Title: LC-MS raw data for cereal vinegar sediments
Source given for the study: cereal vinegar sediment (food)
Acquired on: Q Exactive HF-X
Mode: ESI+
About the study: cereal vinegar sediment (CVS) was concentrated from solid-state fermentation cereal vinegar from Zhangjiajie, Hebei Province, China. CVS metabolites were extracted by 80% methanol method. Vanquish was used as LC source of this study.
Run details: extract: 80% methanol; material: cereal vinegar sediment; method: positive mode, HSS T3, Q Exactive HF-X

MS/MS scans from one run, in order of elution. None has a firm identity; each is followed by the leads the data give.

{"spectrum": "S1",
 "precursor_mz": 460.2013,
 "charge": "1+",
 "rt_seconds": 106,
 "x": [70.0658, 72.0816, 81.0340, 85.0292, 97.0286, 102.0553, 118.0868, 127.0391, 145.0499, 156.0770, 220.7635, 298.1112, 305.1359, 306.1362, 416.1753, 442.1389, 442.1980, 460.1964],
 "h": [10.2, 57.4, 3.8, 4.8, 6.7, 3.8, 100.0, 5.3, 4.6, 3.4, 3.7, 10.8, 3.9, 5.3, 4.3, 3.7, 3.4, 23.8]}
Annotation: By mass alone: 127.0391 C6H7O3+, 118.0868 C5H12NO2+, 97.0286 C5H5O2+, 72.0816 C4H10N+, 70.0658 C4H8N+. No confident formula. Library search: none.

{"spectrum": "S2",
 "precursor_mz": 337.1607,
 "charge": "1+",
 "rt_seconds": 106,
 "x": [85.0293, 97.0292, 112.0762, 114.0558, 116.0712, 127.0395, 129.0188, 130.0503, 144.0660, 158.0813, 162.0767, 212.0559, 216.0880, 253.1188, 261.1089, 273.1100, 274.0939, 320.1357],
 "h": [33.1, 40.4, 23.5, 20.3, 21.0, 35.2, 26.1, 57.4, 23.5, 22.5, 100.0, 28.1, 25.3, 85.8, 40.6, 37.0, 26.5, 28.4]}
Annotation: Likely formula C13H24N2O8 ([M+H]+, ion C13H25N2O8+). (p = 0.89).
Peak assignments: 320.1357 C13H22NO8+ (loss of NH3); 274.0939 C11H16NO7+ (loss of C2H9NO); 273.1100 C11H17N2O6+ (loss of C2H8O2); 261.1089 C10H17N2O6+ (loss of C3H8O2); 253.1188 C12H17N2O4+ (loss of CH8O4); 216.0880 C9H14NO5+; 162.0767 C6H12NO4+; 158.0813 C7H12NO3+; 144.0660 C6H10NO3+; 130.0503 C5H8NO3+; 129.0188 C5H5O4+; 127.0395 C6H7O3+; 116.0712 C5H10NO2+; 114.0558 C5H8NO2+; 112.0762 C6H10NO+; 97.0292 C5H5O2+; 85.0293 C4H5O2+

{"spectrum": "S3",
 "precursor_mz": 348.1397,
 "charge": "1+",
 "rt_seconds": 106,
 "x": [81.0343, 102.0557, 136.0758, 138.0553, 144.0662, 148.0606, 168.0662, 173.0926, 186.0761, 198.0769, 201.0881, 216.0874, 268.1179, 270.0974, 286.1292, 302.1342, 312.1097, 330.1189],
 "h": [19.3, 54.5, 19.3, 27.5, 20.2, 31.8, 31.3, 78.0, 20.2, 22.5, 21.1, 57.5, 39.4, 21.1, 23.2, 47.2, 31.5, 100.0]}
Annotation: Tentative composition C13H22N3O8+. (p = 0.69).
Peak assignments: 216.0874 C9H14NO5+; 201.0881 C8H13N2O4+; 198.0769 C9H12NO4+; 186.0761 C8H12NO4+; 173.0926 C7H13N2O3+; 168.0662 C8H10NO3+; 148.0606 C5H10NO4+; 144.0662 C6H10NO3+; 138.0553 C7H8NO2+; 136.0758 C8H10NO+; 102.0557 C4H8NO2+; 81.0343 C5H5O+

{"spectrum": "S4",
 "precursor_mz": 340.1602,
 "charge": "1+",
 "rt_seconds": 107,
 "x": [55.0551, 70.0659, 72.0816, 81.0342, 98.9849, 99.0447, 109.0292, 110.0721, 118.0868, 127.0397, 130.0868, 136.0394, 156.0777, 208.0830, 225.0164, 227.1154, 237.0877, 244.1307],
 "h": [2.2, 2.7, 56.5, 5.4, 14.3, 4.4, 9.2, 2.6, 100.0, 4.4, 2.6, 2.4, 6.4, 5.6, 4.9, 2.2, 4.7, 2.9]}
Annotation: Tentative composition C13H26NO9+. This ion alone may not settle the call. (p = 0.60).
Peak assignments: 208.0830 C7H14NO6+; 127.0397 C6H7O3+; 118.0868 C5H12NO2+; 109.0292 C6H5O2+; 99.0447 C5H7O2+; 81.0342 C5H5O+; 72.0816 C4H10N+

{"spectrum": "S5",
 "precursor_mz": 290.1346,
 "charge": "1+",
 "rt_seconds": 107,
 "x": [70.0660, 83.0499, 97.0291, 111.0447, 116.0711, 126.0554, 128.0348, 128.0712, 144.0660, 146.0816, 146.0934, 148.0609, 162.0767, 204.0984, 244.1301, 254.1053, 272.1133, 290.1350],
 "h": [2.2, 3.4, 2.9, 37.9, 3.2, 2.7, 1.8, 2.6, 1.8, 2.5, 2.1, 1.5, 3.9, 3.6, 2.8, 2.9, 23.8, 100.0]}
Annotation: Tentative composition C11H20N3O6+. (p = 0.74).
Peak assignments: 290.1350 C11H20N3O6+ precursor; 244.1301 C10H18N3O4+ (loss of CH2O2); 204.0984 C7H14N3O4+ (loss of C4H6O2); 162.0767 C6H12NO4+; 148.0609 C5H10NO4+; 146.0934 C5H12N3O2+; 146.0816 C6H12NO3+; 144.0660 C6H10NO3+; 128.0712 C6H10NO2+; 128.0348 C5H6NO3+; 126.0554 C6H8NO2+; 116.0711 C5H10NO2+; 111.0447 C6H7O2+; 97.0291 C5H5O2+; 83.0499 C5H7O+; 70.0660 C4H8N+

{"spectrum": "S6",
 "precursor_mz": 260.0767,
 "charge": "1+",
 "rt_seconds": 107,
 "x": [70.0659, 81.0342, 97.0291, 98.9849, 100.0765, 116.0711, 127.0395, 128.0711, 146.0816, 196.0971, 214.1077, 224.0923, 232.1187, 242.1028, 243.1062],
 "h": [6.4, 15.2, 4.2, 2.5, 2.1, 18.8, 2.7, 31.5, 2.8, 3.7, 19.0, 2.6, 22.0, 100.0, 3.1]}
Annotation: Ion formula C10H14NO7+; adduct and structure open. This ion alone may not settle the call.

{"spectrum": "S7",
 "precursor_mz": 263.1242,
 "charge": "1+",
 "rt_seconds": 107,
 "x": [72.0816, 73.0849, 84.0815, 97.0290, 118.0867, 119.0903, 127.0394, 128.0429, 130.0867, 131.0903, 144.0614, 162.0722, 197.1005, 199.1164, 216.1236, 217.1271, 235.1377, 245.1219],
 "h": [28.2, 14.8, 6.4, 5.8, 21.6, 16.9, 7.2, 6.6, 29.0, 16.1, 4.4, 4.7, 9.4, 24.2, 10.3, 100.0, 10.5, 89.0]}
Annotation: By mass alone: 130.0867 C6H12NO2+, 127.0394 C6H7O3+, 118.0867 C5H12NO2+, 97.0290 C5H5O2+, 84.0815 C5H10N+, 72.0816 C4H10N+. No confident formula. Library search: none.

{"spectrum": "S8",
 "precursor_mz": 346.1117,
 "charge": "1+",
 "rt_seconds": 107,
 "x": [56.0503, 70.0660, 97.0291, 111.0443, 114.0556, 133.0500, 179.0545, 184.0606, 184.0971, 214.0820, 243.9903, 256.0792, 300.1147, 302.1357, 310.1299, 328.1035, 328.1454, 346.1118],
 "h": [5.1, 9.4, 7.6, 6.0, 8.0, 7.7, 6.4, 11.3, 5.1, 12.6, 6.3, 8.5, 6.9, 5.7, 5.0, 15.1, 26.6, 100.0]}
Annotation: Tentative composition C12H21NNaO9+. (p = 0.72).
Peak assignments: 346.1118 C12H21NNaO9+ precursor; 184.0971 C9H14NO3+; 184.0606 C8H10NO4+; 133.0500 C5H9O4+; 114.0556 C5H8NO2+; 111.0443 C6H7O2+; 97.0291 C5H5O2+; 70.0660 C4H8N+; 56.0503 C3H6N+
